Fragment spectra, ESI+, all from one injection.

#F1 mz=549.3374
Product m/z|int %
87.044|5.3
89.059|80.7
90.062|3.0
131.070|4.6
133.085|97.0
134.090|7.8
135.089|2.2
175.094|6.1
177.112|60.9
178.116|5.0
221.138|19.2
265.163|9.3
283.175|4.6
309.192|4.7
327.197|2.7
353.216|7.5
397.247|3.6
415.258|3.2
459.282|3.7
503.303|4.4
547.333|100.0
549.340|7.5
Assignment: Small ions: 89.059 C4H9O2+, 87.044 C4H7O2+. tR 2.9 min.

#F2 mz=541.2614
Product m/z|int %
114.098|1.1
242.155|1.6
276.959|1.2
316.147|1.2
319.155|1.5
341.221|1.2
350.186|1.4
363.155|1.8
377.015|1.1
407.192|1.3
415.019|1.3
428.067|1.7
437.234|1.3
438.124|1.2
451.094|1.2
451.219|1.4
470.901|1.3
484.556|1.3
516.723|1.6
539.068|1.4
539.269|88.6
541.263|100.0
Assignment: Ion formula probably C22H46KO12+. Another ion of the same compound would help confirm this. tR 2.8 min.

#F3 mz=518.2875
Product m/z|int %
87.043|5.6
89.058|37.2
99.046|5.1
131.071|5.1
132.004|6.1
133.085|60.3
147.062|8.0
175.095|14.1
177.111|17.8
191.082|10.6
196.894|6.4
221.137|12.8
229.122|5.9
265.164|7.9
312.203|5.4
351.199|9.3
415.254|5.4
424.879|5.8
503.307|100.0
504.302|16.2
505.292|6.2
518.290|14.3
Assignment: Small ions: 131.071 C6H11O3+, 87.043 C4H7O2+. tR 2.9 min.

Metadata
Species: Homo sapiens
Mass spectrometer: maXis impact HD
Run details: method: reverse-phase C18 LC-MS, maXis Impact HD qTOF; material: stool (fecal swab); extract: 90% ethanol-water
Study: American Gut Phase 1 - Metabolomics
Keywords: human, stool, fecal, metabolome
Accession: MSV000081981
